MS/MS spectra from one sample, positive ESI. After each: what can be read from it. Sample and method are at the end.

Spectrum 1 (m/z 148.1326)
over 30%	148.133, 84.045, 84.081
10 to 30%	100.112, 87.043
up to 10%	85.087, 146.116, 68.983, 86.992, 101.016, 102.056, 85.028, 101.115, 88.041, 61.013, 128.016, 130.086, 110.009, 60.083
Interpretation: Best ion formula, uncertain: C7H18NO2+. This spectrum alone may not be enough to confirm it. RT = 0.3 min

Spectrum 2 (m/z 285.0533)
over 30%	146.060 [C9H8NO+ loss of C2H5NO4S], 188.070 [C11H10NO2+ (*C(Cc1c[nH]c2ccccc12)C(=O)O)]
10 to 30%	144.079, 118.064 [C8H8N+ (*c1c[nH]c2ccccc12)], 159.091 [C10H11N2+ tryptophan immonium], 170.060
up to 10%	132.080 [C9H10N+ (*Cc1c[nH]c2ccccc12)], 147.063, 189.073, 130.065 [C9H8N+ indolylmethyl (quinolinium)], 142.065 [C10H8N+ loss of CH5NO5S], 157.075 [C10H9N2+ loss of CH4O5S], 143.072, 150.075, 145.085, 203.082, 70.065, 129.102, 136.074, 158.087, 117.058, 123.043, 116.069, 119.070, 215.139, 120.081, 86.096, 171.064, 137.049, 139.075, 205.095, 151.061, 155.057, 84.082, 148.067, 160.096
Interpretation: [M+H]+ of C11H12N2O5S, probably 3-(1H-indol-3-yl)-2-(sulfoamino)propanoic acid, O=C(O)C(Cc1c[nH]c2ccccc12)NS(=O)(=O)O. RT = 0.7 min.
Chance of each structure for C11H12N2O5S [M+H]+: 3-(1H-indol-3-yl)-2-(sulfoamino)propanoic acid, O=C(O)C(Cc1c[nH]c2ccccc12)NS(=O)(=O)O: 0.73 | not listed: 0.27

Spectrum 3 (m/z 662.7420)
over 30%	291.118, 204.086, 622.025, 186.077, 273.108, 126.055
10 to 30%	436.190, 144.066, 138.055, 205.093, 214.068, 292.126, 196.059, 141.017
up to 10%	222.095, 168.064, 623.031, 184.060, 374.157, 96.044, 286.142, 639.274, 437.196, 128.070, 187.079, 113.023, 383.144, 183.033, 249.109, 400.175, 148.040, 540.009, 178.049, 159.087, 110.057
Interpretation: Low-mass fragments fit 144.066 C6H10NO3+, 138.055 C7H8NO2+, 113.023 C5H5O3+. RT = 0.9 min

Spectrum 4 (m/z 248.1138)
over 30%	248.113 [C11H14N5O2+ (precursor)], 230.103 [C11H12N5O+ loss of H2O], 215.080 [C10H9N5O+•], 217.094, 202.072 [C9H8N5O+ loss of C2H6O]
10 to 30%	214.072 [C10H8N5O+ loss of CH6O], 216.086, 156.080, 189.100 [C9H11N5+•], 218.102 [C10H12N5O+ loss of CH2O], 203.076
up to 10%	231.103, 129.070, 144.080, 123.082, 170.058, 130.069, 155.074, 160.069, 204.085, 157.084, 132.078, 107.047, 158.099, 128.060, 219.104, 188.091, 120.086, 84.082, 173.082, 189.066, 186.086, 175.088, 188.055
Interpretation: C11H14N5O2+; most likely C11H13N5O2 as [M+H]+. No structure assigned. RT = 2.0 min.
Chance of each structure for C11H13N5O2 [M+H]+: CC(CO)c1cn2c3nc[nH]c3c(=O)n(C)c2n1 (in silico): 0.14 | not listed: 0.86

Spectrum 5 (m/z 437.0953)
over 30%	230.042 [C10H9NNaO4+]
10 to 30%	162.054 [C9H8NO2+], 231.045, 208.060 [C10H10NO4+]
up to 10%	282.028, 264.018, 246.006, 209.065, 163.057, 202.018, 248.050, 220.028, 238.038, 265.022, 232.044, 254.031
Interpretation: Best ion formula, uncertain: C20H18N2NaO8+. RT = 2.2 min

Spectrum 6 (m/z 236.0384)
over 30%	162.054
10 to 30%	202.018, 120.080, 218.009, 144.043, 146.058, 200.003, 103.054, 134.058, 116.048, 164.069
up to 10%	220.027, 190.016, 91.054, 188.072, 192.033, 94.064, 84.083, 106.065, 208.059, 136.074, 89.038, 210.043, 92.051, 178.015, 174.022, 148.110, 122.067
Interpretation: Ranked ion formulas (unconfirmed): C11H10NO3S+ 0.64. The first would be C11H9NO3S as [M+H]+. Assuming C11H10NO3S+: assigned ions: 164.069 C9H10NO2+, 162.054 C9H8NO2+, 146.058 C9H8NO+, 144.043 C9H6NO+, 134.058 C8H8NO+, 120.080 C8H10N+, 116.048 C8H6N+, 106.065 C7H8N+, 103.054 C8H7+, 91.054 C7H7+, 89.038 C7H5+. RT = 2.2 min

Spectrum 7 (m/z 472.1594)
over 30%	178.072
10 to 30%	179.074, 129.101, 297.110
up to 10%	110.071 [C5H8N3+], 86.096 [C5H12N+], 256.116, 130.083, 143.117 [C7H15N2O+], 295.089, 175.118 [C6H15N4O2+], 102.055 [C4H8NO2+], 130.049 [C5H8NO3+], 84.044 [C4H6NO+], 173.124, 70.065 [C4H8N+], 209.099, 169.101 [C13H13+], 243.136, 116.068, 203.118 [C12H15N2O+], 226.116, 173.089, 201.119, 230.119, 370.176, 161.048, 468.205, 187.102, 156.105, 120.042, 171.108, 240.125, 282.129, 84.081, 169.061
Interpretation: Best ion formula, uncertain: C20H22N7O7+. Class: Carboxylic acids and derivatives. RT = 2.5 min.
Chance of each structure for C20H21N7O7 [M+H]+: 10-Formyldihydrofolate, Nc1nc2c(c(=O)[nH]1)N=C(CN(C=O)c1ccc(C(=O)NC(CCC(=O)O)C(=O)O)cc1)CN2: 0.47 | not listed: 0.53

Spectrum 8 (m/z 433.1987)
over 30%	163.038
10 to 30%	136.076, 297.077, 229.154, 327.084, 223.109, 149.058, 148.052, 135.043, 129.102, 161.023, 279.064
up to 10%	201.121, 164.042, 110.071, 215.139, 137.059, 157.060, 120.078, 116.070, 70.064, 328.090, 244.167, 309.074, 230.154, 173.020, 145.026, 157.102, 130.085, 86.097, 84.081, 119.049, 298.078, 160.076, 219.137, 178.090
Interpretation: Low-mass fragments fit 136.076 C8H10NO+, 116.070 C5H10NO2+, 70.064 C4H8N+. RT = 2.6 min

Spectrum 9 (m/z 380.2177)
over 30%	234.124 [C12H16N3O2+ loss of C7H14O3]
10 to 30%	110.070 [C5H8N3+], 136.075 [C8H10NO+], 171.149 [C9H19N2O+], 223.153 [C10H23O5+ loss of C9H7N3], 120.081 [C8H10N+], 129.101 [C6H13N2O+], 84.081 [C5H10N+]
up to 10%	235.127, 260.106, 70.065 [C4H8N+], 178.133 [C10H16N3+], 159.088, 72.079 [C4H10N+], 86.036, 86.095, 138.063, 139.086 [C7H11N2O+], 140.070 [C7H10NO2+], 188.067 [C6H10N3O4+ loss of C13H20O], 141.103 [C7H13N2O+], 146.060 [C9H8NO+], 215.139 [C10H19N2O3+ loss of C9H11NO2], 130.084, 226.121, 116.070 [C5H10NO2+], 171.114, 218.102 [C9H16NO5+ loss of C10H14N2], 276.163, 364.178, 189.068 [C15H9+ loss of C4H21N3O5], 74.061, 144.079, 157.098, 278.116, 132.080
Interpretation: Best ion formula, uncertain: C19H30N3O5+. RT = 2.7 min

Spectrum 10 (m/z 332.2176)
over 30%	173.128 [C8H17N2O2+ loss of C7H13NO3]
10 to 30%	128.106 [C7H14NO+], 101.071 [C4H9N2O+], 120.080 [C8H10N+], 129.102 [C6H13N2O+], 156.076 [C6H10N3O2+ loss of C9H20O3], 72.082, 110.071 [C5H8N3+]
up to 10%	86.097 [C5H12N+], 174.131, 110.096 [C7H12N+], 74.061 [C3H8NO+], 188.070, 201.123 [C9H17N2O3+ loss of C6H13NO2], 84.046, 84.081, 290.222, 121.084, 112.111, 155.118, 231.171, 169.133, 170.059, 146.058, 163.045, 98.060, 187.142, 175.127, 206.118, 231.112, 150.055, 147.114, 159.088, 96.080, 111.073, 131.049
Interpretation: C15H30N3O5+; most likely C15H29N3O5 as [M+H]+. No structure assigned. RT = 2.7 min.
Chance of each structure for C15H29N3O5 [M+H]+: Thr-Val-Ile, CCC(C)C(NC(=O)C(NC(=O)C(N)C(C)O)C(C)C)C(=O)O: 0.19 | Thr-Val-Leu, CC(C)CC(NC(=O)C(NC(=O)C(N)C(C)O)C(C)C)C(=O)O: 0.17 | not listed: 0.64

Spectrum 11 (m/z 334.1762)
over 30%	120.080 [C8H10N+], 316.189, 86.096 [C5H12N+]
10 to 30%	136.074 [C8H10NO+ loss of C9H14N2O3], 129.102 [C6H13N2O+], 70.065 [C4H8N+], 263.137 [C14H19N2O3+ loss of C3H5NO], 159.091 [C10H11N2+ loss of C7H13NO4], 141.103 [C7H13N2O+ loss of C10H11NO3], 84.082, 110.070 [C5H8N3+], 116.069 [C5H10NO2+], 162.054 [C9H8NO2+ loss of C8H16N2O2], 289.201, 187.143 [C9H19N2O2+ loss of C8H5NO2], 130.065 [C9H8N+], 130.085 [C6H12NO2+]
up to 10%	102.055 [C4H8NO2+], 121.082, 175.085 [C10H11N2O+ loss of C7H13NO3], 215.113, 226.116 [C10H16N3O3+ loss of C7H8O], 173.127 [C8H17N2O2+ loss of C9H7NO2], 161.056 [C5H9N2O4+ loss of C12H15N], 147.115, 167.090, 103.053 [C8H7+], 144.099, 107.048 [C7H7O+], 290.151, 140.080, 158.093 [C6H12N3O2+ loss of C11H12O2], 144.082 [C10H10N+ loss of C7H14N2O4], 201.124 [C9H17N2O3+ loss of C8H7NO], 119.049 [C8H7O+], 158.058
Interpretation: Best ion formula, uncertain: C17H24N3O4+. RT = 2.9 min.
Chance of each structure for C17H23N3O4 [M+H]+: Phe-Ala-Pro, CC(NC(=O)C(N)Cc1ccccc1)C(=O)N1CCCC1C(=O)O: 0.15 | Phe-Pro-Ala, CC(NC(=O)C1CCCN1C(=O)C(N)Cc1ccccc1)C(=O)O: 0.04 | not listed: 0.81

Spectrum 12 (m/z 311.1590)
over 30%	136.039 [C7H6NO2+ loss of C8H17NO3]
10 to 30%	176.056 [C6H10NO5+ loss of C9H13N]
up to 10%	268.130, 96.044 [C5H6NO+], 295.093, 123.044, 137.041, 121.027 [C7H5O2+ loss of C8H18N2O3], 129.102 [C6H13N2O+ loss of C9H10O4], 86.096 [C5H12N+], 84.080 [C5H10N+], 120.081 [C8H10N+ loss of C7H13NO5], 110.070, 108.045 [C6H6NO+], 125.071 [C6H9N2O+ loss of C9H14O4], 151.043, 267.136, 177.061, 106.038, 150.058, 112.087, 84.044, 177.104, 95.047, 120.044, 158.093, 91.055, 265.154, 161.060, 173.092, 167.038, 175.120, 115.086, 136.070, 143.086, 162.021
Interpretation: Best ion formula, uncertain: C15H23N2O5+. This spectrum alone may not be enough to confirm it. RT = 2.9 min

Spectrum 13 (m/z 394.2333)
over 30%	86.096 [C5H12N+], 136.076 [C8H10NO+], 185.165 [C10H21N2O+], 120.081 [C8H10N+], 279.133 [C14H19N2O4+ loss of C6H13NO], 183.112 [C9H15N2O2+]
10 to 30%	167.081 [C8H11N2O2+], 182.127 [C9H16N3O+], 200.138 [C9H18N3O2+ loss of C11H14O3], 110.072, 156.075 [C6H10N3O2+], 166.084, 182.082 [C9H12NO3+], 72.082 [C4H10N+], 70.066, 129.102 [C6H13N2O+], 84.044 [C4H6NO+], 185.091 [C8H13N2O3+], 165.055 [C9H9O3+], 186.167, 155.080, 138.093
up to 10%	281.147, 234.113 [C13H16NO3+ loss of C7H16N2O2], 171.111, 171.078, 102.053, 317.217, 233.091 [C12H13N2O3+ loss of C8H19NO2], 181.095, 147.109, 84.081 [C5H10N+], 116.071 [C5H10NO2+], 187.112 [C13H15O+], 130.085 [C6H12NO2+], 181.067
Interpretation: [M+H]+ of C20H31N3O5; a weak lead is Leu-Val-Tyr, CC(C)CC(N)C(=O)NC(C(=O)NC(Cc1ccc(O)cc1)C(=O)O)C(C)C or something close to it. Class: Polypeptides. RT = 2.9 min

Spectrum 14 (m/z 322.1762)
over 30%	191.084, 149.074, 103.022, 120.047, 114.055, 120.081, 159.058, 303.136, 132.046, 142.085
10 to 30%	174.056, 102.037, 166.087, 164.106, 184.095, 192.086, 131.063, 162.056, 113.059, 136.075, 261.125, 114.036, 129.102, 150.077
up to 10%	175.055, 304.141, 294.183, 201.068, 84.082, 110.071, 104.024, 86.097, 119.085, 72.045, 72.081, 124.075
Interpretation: Best ion formula, uncertain: C16H24N3O4+. Some main peaks are unassigned, so the spectrum may be mixed. RT = 3.0 min

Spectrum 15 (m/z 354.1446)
over 30%	150.054 [C8H8NO2+], 152.070 [C8H10NO2+], 130.064 [C9H8N+], 164.070 [C9H10NO2+ loss of C10H10N2O2], 225.086 [C10H13N2O4+ loss of C9H7N], 163.086 [C9H11N2O+ loss of C10H9NO3], 136.075 [C8H10NO+], 275.118 [C18H15N2O+ loss of CH5NO3], 120.079, 249.101 [C16H13N2O+ loss of C3H7NO3]
10 to 30%	281.127 [C17H17N2O2+ loss of C2H3NO2], 159.112, 207.076 [C10H11N2O3+ loss of C9H9NO], 146.060 [C9H8NO+], 134.059 [C8H8NO+], 293.129 [C18H17N2O2+ loss of CH3NO2], 263.117 [C17H15N2O+ loss of C2H5NO3], 159.090 [C10H11N2+ loss of C9H9NO4], 267.112 [C16H15N2O2+ loss of C3H5NO2], 279.113 [C17H15N2O2+ loss of C2H5NO2], 110.071 [C5H8N3+], 122.061, 280.118, 166.083 [C4H12N3O4+ loss of C15H8], 86.097 [C5H12N+], 181.098, 292.145 [C18H18N3O+ loss of CH2O3], 310.155 [C18H20N3O2+ loss of CO2]
up to 10%	131.068, 250.106, 165.074, 157.076 [C10H9N2+ loss of C9H11NO4], 161.070 [C9H9N2O+ loss of C10H11NO3], 72.080 [C4H10N+], 140.070 [C7H10NO2+], 154.087 [C8H12NO2+]
Interpretation: Best ion formula, uncertain: C19H20N3O4+. RT = 3.0 min.
Chance of each structure for C19H19N3O4 [M+H]+: Cc1ncc(CO)c(C2NC(C(=O)O)Cc3c2[nH]c2ccccc32)c1O: 0.50 | not listed: 0.50

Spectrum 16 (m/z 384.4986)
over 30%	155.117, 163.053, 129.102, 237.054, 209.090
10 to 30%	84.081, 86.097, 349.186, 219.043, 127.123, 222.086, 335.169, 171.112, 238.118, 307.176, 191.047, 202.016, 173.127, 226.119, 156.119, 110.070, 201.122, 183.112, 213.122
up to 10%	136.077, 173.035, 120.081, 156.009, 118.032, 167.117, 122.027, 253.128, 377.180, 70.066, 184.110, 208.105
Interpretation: Low-mass fragments fit 127.123 C7H15N2+, 120.081 C8H10N+, 86.097 C5H12N+, 84.081 C5H10N+, 70.066 C4H8N+. RT = 3.1 min

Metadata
Sample origin: Mus musculus
Instrument: maXis
Preparation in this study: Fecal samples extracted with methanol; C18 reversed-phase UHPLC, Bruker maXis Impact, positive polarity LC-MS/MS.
Material: feces
Method: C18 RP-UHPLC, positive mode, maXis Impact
Extract: methanol
Study: SEED Mouse Fecal
